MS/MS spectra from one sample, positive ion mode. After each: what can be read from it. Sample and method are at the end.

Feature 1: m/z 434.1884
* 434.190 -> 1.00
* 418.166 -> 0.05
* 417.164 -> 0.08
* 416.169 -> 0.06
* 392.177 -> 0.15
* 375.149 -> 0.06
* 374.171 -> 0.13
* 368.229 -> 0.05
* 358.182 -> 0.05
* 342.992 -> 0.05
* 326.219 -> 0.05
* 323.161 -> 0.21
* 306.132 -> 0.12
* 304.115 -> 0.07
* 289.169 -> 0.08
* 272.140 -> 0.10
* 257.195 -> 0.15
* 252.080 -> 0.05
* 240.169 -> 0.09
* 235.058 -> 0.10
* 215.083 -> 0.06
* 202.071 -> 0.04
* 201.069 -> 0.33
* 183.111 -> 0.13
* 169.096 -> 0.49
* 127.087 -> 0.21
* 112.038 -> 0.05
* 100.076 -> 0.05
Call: Best ion formula, uncertain: C17H32N5O4S2+. tR 24 s.
Peaks:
- 434.190: C17H32N5O4S2+ precursor
- 392.177: C15H30N5O3S2+
- 375.149: C15H27N4O3S2+
- 252.080: C11H14N3O2S+
- 240.169: C12H22N3O2+
- 235.058: C10H9N3O4+•
- 215.083: C7H13N5OS+•
- 183.111: C7H13N5O+•
- 112.038: C5H6NO2+
- 100.076: C5H10NO+

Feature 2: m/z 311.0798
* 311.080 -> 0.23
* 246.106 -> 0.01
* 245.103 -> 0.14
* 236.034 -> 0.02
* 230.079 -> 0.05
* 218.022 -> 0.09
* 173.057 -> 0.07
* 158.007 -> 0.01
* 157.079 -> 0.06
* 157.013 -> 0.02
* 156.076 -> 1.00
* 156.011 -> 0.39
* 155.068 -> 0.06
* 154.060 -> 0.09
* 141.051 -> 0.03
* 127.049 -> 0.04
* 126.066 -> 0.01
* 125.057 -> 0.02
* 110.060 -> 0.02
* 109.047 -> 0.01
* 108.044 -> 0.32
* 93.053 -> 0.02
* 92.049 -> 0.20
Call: [M+H]+ of C12H14N4O4S, probably Sulfadimethoxine, COc1cc(NS(=O)(=O)c2ccc(N)cc2)nc(OC)n1. Class: Benzene and substituted derivatives. tR 232 s.
Peaks:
- 311.080: C12H15N4O4S+ precursor
- 245.103: C12H13N4O2+
- 218.022: C6H8N3O4S+
- 156.076: C6H10N3O2+
- 156.011: C6H6NO2S+
- 154.060: C6H8N3O2+
- 127.049: C5H7N2O2+
- 108.044: C6H6NO+
- 92.049: C6H6N+
Ranked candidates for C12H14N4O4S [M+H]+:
- 0.79 Sulfadimethoxine, COc1cc(NS(=O)(=O)c2ccc(N)cc2)nc(OC)n1
- 0.09 sulphamoprine, COc1cc(OC)nc(NS(=O)(=O)c2ccc(N)cc2)n1
- 0.05 Sulfadoxine, COc1ncnc(NS(=O)(=O)c2ccc(N)cc2)c1OC
- 0.07 none of these

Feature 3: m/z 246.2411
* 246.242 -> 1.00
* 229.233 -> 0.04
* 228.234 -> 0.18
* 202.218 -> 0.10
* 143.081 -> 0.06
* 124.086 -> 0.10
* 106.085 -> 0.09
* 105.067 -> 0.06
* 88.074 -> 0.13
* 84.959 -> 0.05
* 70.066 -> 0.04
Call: Ion formula C14H32NO2+; adduct and structure open. A better scan would help confirm this. tR 271 s.

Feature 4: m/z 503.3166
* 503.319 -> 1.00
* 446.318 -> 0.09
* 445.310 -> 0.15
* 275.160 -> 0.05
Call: C24H48NaO9+; most likely C24H48O9 as [M+Na]+. No structure assigned. A better scan would help confirm this. tR 396 s.
Peaks:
- 503.319: C24H48NaO9+ precursor
- 445.310: C22H46NaO7+
Ranked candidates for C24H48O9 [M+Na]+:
- 0.33 CCCCCCCCCCOCCOCCOCCOCCOCCOCCOCC(=O)O
- 0.67 none of these

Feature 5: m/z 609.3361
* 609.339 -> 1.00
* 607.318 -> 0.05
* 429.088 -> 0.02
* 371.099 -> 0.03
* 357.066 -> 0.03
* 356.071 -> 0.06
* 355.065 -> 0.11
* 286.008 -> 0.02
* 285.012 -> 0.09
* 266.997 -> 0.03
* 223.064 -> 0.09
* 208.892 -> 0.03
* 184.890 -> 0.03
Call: Reads as siloxane background ion. tR 542 s.

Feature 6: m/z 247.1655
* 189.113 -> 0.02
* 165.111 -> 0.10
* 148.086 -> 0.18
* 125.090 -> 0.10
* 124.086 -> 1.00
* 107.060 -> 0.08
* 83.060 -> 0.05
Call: Best ion formula, uncertain: C12H19N6+. tR 555 s.
Peaks:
- 148.086: C8H10N3+
- 124.086: C6H10N3+
- 107.060: C6H7N2+
- 83.060: C4H7N2+

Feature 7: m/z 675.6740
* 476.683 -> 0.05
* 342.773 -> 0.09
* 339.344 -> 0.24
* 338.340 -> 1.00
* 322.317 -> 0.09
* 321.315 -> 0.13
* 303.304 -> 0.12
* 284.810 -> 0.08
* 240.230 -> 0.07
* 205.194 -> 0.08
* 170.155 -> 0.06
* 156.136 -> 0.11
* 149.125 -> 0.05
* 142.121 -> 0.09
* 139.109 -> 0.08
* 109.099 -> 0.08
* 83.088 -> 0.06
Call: Ion formula C44H87N2O2+; adduct and structure open. A better scan would help confirm this. tR 555 s.
Peaks:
- 338.340: C22H44NO+
- 321.315: C22H41O+
- 240.230: C15H30NO+
- 205.194: C15H25+
- 142.121: C8H16NO+

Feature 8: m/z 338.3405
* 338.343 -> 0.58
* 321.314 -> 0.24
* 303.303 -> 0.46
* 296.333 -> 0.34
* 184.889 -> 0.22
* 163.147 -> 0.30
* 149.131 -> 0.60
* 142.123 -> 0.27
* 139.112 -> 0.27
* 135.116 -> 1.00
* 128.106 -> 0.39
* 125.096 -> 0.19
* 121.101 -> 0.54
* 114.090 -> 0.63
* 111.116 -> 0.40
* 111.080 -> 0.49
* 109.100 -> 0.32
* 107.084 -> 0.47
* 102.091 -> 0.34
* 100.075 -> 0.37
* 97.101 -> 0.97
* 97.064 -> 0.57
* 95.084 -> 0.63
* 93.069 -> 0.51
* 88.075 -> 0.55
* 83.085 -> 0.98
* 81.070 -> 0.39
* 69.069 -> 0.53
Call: Neutral losses: NH3 to 321.314, H2O + NH3 to 303.303. Ranked ion formulas (unconfirmed): C22H44NO+ (76% of fragment height). If right, neutral C22H43NO, [M+H]+. Assuming C22H44NO+: fragments: 321.314 C22H41O+, 303.303 C22H39+, 163.147 C12H19+, 142.123 C8H16NO+, 139.112 C9H15O+, 135.116 C10H15+, 128.106 C7H14NO+, 125.096 C8H13O+, 121.101 C9H13+, 114.090 C6H12NO+, 111.116 C8H15+, 111.080 C7H11O+, 109.100 C8H13+, 107.084 C8H11+, 102.091 C5H12NO+, 100.075 C5H10NO+, 97.101 C7H13+, 97.064 C6H9O+, 95.084 C7H11+, 93.069 C7H9+, 88.075 C4H10NO+, 83.085 C6H11+, 81.070 C6H9+, 69.069 C5H9+. tR 585 s.

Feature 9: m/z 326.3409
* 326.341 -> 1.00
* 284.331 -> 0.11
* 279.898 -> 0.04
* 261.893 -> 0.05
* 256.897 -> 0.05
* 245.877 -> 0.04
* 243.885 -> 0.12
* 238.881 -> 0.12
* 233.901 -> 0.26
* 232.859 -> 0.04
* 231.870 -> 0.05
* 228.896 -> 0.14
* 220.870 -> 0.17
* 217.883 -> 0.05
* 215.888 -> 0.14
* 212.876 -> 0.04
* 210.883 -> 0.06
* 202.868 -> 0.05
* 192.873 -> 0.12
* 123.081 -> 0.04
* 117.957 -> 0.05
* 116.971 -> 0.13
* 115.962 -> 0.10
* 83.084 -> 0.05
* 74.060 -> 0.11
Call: Neutral losses: C2H2O to 284.331. Small ions: 74.060 C3H8NO+. tR 607 s.

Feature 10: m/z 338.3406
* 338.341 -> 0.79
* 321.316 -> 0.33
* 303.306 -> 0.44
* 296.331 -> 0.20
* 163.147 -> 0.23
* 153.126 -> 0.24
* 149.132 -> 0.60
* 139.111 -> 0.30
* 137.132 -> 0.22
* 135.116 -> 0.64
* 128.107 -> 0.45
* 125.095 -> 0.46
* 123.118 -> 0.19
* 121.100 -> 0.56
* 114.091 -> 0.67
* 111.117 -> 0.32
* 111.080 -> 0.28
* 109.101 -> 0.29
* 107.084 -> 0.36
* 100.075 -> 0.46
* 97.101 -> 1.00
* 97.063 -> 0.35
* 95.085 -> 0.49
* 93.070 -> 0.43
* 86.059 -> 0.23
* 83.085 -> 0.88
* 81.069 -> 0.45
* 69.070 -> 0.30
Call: C22H44NO+; most likely C22H43NO as [M+H]+. No structure assigned. Class: Fatty Acyls. tR 618 s.
Peaks:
- 338.341: C22H44NO+ precursor
- 163.147: C12H19+
- 153.126: C10H17O+
- 149.132: C11H17+
- 139.111: C9H15O+
- 137.132: C10H17+
- 135.116: C10H15+
- 128.107: C7H14NO+
- 125.095: C8H13O+
- 114.091: C6H12NO+
- 111.117: C8H15+
- 111.080: C7H11O+
- 109.101: C8H13+
- 107.084: C8H11+
- 100.075: C5H10NO+
- 97.101: C7H13+
- 95.085: C7H11+
- 93.070: C7H9+
- 86.059: C4H8NO+
- 83.085: C6H11+
- 81.069: C6H9+
- 69.070: C5H9+

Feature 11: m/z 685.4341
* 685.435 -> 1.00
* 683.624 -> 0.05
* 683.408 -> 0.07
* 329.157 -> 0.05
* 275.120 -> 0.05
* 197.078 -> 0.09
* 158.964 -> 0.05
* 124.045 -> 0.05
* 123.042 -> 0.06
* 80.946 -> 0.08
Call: Best ion formula, uncertain: C42H63NaO4P+. This ion alone may not settle the call. tR 660 s.

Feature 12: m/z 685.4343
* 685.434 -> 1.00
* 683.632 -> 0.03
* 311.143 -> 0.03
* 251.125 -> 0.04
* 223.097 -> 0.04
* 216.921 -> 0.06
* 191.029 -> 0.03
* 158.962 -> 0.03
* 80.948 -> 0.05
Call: Best ion formula, uncertain: C42H63NaO4P+. This ion alone may not settle the call. tR 666 s.

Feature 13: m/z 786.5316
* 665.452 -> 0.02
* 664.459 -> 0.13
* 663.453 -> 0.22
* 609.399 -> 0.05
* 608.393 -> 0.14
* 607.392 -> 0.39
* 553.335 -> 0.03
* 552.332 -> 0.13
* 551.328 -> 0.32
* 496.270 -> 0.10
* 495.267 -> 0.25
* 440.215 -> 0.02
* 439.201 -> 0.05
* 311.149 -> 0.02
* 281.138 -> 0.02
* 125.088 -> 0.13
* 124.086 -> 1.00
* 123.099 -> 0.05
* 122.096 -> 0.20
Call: Small ions: 124.086 C6H10N3+, 122.096 C8H12N+. tR 675 s.

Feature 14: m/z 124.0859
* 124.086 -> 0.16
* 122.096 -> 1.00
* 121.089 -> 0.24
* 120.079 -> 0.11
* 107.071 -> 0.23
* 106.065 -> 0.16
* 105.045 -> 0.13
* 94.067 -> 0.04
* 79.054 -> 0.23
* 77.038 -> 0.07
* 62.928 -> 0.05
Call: Small ions: 79.054 C6H7+, 77.038 C6H5+. tR 693 s.

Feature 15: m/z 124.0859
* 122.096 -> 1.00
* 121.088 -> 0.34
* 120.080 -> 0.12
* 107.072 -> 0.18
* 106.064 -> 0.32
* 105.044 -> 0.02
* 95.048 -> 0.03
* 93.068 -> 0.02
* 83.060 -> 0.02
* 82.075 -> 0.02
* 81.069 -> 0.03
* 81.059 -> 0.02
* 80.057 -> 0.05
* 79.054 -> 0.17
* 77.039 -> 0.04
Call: Small ions: 79.054 C6H7+. tR 724 s.

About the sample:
Species: Mus musculus
MS platform: maXis
Genotype: TH-Cre
Time: day 10 final
Treatment: activating DREADD virus with C21
Material: cecal contents
